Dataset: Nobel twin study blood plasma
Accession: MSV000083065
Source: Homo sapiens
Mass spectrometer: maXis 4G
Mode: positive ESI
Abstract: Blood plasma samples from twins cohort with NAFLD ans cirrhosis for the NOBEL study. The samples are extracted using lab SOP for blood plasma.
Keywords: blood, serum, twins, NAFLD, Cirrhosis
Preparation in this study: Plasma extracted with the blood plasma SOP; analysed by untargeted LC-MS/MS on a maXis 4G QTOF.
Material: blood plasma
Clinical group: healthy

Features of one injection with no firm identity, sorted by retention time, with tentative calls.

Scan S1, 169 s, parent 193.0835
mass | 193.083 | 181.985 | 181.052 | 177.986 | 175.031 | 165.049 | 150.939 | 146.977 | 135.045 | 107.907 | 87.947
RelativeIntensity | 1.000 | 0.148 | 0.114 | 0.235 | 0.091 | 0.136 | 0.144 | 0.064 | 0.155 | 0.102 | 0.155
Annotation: Best ion formula, uncertain: C9H14NaO3+. This ion alone may not settle the call.

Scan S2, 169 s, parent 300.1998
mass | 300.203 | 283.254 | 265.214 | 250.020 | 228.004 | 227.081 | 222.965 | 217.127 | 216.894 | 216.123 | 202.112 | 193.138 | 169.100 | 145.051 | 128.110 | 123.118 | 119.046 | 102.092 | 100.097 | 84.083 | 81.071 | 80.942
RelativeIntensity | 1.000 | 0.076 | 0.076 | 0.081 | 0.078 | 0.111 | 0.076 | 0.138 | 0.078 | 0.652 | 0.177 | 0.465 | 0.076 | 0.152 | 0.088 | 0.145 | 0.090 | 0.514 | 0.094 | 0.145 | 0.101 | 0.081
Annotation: By mass alone: 102.092 C5H12NO+. No confident formula. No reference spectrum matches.

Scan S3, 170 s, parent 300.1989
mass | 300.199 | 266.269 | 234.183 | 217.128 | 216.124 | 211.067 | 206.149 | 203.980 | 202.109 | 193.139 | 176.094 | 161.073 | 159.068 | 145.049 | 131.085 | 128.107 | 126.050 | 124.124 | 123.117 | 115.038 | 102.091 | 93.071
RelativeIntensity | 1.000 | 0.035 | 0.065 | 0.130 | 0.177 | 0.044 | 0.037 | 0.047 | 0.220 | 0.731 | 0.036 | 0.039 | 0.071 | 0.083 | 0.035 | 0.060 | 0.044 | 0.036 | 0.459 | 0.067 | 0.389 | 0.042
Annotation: By mass alone: 128.107 C7H14NO+, 123.117 C9H15+. No confident formula. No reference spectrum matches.

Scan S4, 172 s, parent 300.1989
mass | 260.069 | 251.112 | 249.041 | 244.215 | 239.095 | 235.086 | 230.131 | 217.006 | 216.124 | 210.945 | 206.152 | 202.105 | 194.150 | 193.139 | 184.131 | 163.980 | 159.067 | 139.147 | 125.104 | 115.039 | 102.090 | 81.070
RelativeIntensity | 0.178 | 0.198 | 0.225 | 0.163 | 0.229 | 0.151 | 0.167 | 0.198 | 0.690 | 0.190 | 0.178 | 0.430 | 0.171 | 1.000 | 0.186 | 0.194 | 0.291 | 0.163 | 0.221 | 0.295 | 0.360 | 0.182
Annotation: By mass alone: 81.070 C6H9+. No confident formula. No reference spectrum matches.

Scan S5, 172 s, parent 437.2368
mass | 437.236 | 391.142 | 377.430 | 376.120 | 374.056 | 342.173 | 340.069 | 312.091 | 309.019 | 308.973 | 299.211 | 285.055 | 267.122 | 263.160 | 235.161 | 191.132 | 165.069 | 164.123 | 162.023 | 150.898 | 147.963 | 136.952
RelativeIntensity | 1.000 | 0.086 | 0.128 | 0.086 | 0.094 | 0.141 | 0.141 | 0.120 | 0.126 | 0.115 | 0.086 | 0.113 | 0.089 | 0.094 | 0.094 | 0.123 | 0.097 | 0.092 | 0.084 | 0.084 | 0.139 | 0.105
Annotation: Best ion formula, uncertain: C18H38NaO10+. This ion alone may not settle the call.

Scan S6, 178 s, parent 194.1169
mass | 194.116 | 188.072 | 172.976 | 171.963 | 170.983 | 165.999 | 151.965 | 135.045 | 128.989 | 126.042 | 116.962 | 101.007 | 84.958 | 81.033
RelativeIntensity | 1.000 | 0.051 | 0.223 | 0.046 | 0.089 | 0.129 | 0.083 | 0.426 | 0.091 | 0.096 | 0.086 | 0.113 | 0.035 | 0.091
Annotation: Best ion formula, uncertain: C11H16NO2+. A better scan would help confirm this.

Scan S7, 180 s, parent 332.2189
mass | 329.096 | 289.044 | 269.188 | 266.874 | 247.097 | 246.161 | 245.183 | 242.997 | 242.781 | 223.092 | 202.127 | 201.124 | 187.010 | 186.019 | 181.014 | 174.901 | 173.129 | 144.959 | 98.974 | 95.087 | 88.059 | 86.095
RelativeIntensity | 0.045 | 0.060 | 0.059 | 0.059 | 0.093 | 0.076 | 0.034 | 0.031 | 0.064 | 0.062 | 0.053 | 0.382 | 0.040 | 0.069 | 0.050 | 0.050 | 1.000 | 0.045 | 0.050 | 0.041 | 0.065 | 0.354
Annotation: C15H30N3O5+; most likely C15H29N3O5 as [M+H]+. No structure assigned. A better scan would help confirm this. Estimated probability 0.77.
Assigned peaks: m/z 246.161 C14H20N3O+ (loss of CH10O4) | m/z 201.124 C9H17N2O3+ | m/z 173.129 C8H17N2O2+
Candidates for C15H29N3O5 [M+H]+, with the chance of each: Ser-Leu-Leu, CC(C)CC(NC(=O)C(CC(C)C)NC(=O)C(N)CO)C(=O)O 23% | Ser-Ile-Ile, CCC(C)C(NC(=O)C(NC(=O)C(N)CO)C(C)CC)C(=O)O 9% | Ser-Ile-Leu, CCC(C)C(NC(=O)C(N)CO)C(=O)NC(CC(C)C)C(=O)O 7% | Ser-Leu-Ile, CCC(C)C(NC(=O)C(CC(C)C)NC(=O)C(N)CO)C(=O)O 5% | Thr-Val-Leu, CC(C)CC(NC(=O)C(NC(=O)C(N)C(C)O)C(C)C)C(=O)O 5% | not listed 51%

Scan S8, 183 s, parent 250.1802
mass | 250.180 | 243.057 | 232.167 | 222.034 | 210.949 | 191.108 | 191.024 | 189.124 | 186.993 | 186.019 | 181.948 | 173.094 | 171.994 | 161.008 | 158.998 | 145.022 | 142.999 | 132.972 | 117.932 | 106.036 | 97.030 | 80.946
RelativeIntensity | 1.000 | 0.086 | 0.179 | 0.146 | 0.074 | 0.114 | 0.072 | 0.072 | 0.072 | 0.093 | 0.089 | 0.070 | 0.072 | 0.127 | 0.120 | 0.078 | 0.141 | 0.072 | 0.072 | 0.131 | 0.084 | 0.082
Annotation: Best ion formula, uncertain: C15H24NO2+.

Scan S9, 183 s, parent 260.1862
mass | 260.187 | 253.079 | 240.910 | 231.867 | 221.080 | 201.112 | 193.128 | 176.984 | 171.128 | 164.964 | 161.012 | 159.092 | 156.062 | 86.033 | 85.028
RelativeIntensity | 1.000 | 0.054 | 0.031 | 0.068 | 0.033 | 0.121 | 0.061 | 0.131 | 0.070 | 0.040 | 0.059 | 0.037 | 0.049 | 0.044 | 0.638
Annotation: Best ion formula, uncertain: C13H26NO4+. Estimated probability 0.80.
Assigned peaks: m/z 260.187 C13H26NO4+ precursor | m/z 201.112 C10H17O4+ (loss of C3H9N) | m/z 85.028 C4H5O2+

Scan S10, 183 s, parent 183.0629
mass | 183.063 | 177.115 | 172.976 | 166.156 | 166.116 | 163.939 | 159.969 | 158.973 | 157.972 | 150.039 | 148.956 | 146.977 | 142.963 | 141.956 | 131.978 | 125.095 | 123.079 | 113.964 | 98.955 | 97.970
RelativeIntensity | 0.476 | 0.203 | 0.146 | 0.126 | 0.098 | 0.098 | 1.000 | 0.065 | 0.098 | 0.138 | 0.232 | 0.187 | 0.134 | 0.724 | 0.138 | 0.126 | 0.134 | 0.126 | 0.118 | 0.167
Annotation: Reads as inorganic or metal-containing ion. A better scan would help confirm this. Estimated probability 0.78.

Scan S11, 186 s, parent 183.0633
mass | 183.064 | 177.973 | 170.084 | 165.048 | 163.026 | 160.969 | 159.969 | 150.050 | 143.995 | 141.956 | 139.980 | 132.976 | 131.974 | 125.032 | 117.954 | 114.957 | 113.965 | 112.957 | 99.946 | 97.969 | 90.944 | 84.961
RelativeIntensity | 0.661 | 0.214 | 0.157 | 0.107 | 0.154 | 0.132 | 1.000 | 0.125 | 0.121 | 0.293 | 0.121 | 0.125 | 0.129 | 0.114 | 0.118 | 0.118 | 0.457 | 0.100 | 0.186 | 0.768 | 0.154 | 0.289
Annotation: Reads as inorganic or metal-containing ion. A better scan would help confirm this. Estimated probability 0.78.

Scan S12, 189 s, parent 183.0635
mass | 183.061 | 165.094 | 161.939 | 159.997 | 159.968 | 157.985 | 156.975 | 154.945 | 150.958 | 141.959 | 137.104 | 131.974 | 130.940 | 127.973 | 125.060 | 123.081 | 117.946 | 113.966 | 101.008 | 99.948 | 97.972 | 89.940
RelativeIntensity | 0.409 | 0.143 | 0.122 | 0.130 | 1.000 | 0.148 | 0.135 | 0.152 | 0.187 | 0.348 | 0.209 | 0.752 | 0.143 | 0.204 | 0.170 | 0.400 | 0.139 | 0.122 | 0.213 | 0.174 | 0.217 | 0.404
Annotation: Reads as inorganic or metal-containing ion. A better scan would help confirm this. Estimated probability 0.70.

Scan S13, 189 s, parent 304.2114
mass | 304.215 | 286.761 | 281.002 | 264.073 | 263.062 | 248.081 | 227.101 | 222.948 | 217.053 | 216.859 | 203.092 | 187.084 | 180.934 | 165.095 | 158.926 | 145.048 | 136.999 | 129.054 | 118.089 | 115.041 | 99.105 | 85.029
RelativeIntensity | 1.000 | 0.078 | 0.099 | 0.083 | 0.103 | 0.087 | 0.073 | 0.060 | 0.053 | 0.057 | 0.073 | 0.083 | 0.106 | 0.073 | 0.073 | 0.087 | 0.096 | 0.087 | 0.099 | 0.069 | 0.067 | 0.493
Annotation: By mass alone: 129.054 C6H9O3+, 85.029 C4H5O2+. Tentative formulas, best first: C15H30NO5+ (score 0.11, explains 30%). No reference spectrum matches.

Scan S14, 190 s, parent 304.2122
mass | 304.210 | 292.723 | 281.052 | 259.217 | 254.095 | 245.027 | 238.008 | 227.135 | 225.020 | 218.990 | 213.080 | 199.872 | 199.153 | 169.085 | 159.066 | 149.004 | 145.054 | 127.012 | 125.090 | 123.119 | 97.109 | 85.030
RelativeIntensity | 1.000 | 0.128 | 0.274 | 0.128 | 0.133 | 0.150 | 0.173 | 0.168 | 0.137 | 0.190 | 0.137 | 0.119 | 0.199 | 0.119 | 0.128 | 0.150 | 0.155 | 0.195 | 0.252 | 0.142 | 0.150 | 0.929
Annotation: Ion formula C15H30NO5+; adduct and structure open. A better scan would help confirm this. Much of the strong signal is not assigned to this ion.

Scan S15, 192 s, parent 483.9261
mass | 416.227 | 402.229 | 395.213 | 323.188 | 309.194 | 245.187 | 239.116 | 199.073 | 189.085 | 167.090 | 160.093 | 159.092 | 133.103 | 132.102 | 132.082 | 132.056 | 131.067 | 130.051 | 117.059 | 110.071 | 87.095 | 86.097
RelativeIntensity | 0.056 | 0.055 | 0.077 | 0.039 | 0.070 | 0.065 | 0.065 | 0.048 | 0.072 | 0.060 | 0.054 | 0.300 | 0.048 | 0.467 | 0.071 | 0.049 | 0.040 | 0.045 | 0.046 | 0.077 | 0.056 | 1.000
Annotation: By mass alone: 159.092 C10H11N2+, 132.102 C6H14NO2+, 110.071 C5H8N3+, 86.097 C5H12N+. No confident formula. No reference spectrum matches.

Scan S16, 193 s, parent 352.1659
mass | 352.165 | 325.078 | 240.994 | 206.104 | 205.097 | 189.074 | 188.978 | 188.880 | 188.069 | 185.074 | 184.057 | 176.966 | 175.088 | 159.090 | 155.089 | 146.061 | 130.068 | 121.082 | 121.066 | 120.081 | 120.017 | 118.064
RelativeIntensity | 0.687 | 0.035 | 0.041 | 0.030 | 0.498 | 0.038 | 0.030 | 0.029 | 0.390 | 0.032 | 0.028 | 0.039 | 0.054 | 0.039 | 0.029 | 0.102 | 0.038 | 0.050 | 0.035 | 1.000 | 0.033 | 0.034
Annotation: Tentatively H-phe-trp-oh, NC(Cc1ccccc1)C(=O)NC(Cc1c[nH]c2ccccc12)C(=O)O or a related isomer (C20H21N3O3, [M+H]+). A better scan would help confirm this. Estimated probability 0.60.
Assigned peaks: m/z 352.165 C20H22N3O3+ precursor | m/z 205.097 C11H13N2O2+ | m/z 146.061 C9H8NO+ | m/z 120.081 C8H10N+
Candidates for C20H21N3O3 [M+H]+, with the chance of each: H-phe-trp-oh, NC(Cc1ccccc1)C(=O)NC(Cc1c[nH]c2ccccc12)C(=O)O 32% | not listed 68%

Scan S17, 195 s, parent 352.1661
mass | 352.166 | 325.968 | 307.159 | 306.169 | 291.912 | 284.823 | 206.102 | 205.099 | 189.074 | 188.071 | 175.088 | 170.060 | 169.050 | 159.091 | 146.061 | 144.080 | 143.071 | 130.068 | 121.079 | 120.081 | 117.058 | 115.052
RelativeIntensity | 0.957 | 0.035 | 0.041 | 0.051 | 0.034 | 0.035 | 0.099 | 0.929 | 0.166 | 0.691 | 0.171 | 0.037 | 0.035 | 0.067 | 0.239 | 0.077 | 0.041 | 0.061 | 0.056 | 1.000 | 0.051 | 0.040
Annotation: Tentatively H-phe-trp-oh, NC(Cc1ccccc1)C(=O)NC(Cc1c[nH]c2ccccc12)C(=O)O or a related isomer (C20H21N3O3, [M+H]+). A better scan would help confirm this. Estimated probability 0.60.
Assigned peaks: m/z 352.166 C20H22N3O3+ precursor | m/z 188.071 C11H10NO2+ | m/z 175.088 C10H11N2O+ | m/z 159.091 C10H11N2+ | m/z 146.061 C9H8NO+ | m/z 144.080 C10H10N+ | m/z 143.071 C7H11O3+ | m/z 120.081 C8H10N+
Candidates for C20H21N3O3 [M+H]+, with the chance of each: H-phe-trp-oh, NC(Cc1ccccc1)C(=O)NC(Cc1c[nH]c2ccccc12)C(=O)O 32% | not listed 68%

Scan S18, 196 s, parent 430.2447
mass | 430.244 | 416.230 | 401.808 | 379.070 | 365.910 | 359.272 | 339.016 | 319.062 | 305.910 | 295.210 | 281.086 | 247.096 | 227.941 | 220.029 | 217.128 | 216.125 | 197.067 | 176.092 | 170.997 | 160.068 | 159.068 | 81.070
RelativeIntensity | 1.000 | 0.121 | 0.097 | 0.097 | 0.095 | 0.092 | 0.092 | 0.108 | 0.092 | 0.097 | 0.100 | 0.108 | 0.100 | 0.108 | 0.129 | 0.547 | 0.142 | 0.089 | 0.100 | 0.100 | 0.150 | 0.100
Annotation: Best ion formula, uncertain: C21H36NO8+. A better scan would help confirm this.

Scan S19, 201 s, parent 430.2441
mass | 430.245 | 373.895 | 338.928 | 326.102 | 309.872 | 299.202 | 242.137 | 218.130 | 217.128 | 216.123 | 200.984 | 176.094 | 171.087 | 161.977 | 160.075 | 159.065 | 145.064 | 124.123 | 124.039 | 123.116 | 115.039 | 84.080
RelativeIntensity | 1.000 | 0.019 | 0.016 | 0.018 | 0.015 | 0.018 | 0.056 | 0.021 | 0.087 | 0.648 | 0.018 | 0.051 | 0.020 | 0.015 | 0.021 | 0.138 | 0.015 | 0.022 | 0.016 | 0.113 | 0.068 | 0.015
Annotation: Best ion formula, uncertain: C21H36NO8+. A better scan would help confirm this. Estimated probability 0.74.
Assigned peaks: m/z 430.245 C21H36NO8+ precursor | m/z 216.123 C10H18NO4+ | m/z 159.065 C7H11O4+ | m/z 123.116 C9H15+ | m/z 115.039 C5H7O3+

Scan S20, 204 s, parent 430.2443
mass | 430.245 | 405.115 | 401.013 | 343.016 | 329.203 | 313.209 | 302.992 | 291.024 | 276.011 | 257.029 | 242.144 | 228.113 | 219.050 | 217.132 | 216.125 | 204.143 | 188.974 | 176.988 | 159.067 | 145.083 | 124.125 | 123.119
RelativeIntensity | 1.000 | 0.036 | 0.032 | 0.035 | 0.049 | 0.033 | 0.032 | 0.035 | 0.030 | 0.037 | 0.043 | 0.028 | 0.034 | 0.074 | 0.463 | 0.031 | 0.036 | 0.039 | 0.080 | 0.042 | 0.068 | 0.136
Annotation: Best ion formula, uncertain: C21H36NO8+. A better scan would help confirm this.

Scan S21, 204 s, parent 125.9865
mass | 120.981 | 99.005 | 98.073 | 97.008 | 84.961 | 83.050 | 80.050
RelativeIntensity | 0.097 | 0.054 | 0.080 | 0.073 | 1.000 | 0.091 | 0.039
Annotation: Reads as inorganic or metal-containing ion. A better scan would help confirm this. Estimated probability 0.78.

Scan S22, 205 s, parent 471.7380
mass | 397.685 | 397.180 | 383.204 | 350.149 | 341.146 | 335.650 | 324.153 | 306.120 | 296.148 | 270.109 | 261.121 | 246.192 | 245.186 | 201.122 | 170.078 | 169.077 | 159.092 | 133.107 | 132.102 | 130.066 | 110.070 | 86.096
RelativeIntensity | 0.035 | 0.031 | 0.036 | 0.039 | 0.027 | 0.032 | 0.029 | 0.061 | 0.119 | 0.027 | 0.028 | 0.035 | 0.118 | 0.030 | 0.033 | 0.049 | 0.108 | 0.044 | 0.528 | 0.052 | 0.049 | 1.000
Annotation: By mass alone: 132.102 C6H14NO2+, 130.066 C9H8N+, 86.096 C5H12N+. No confident formula. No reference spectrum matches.
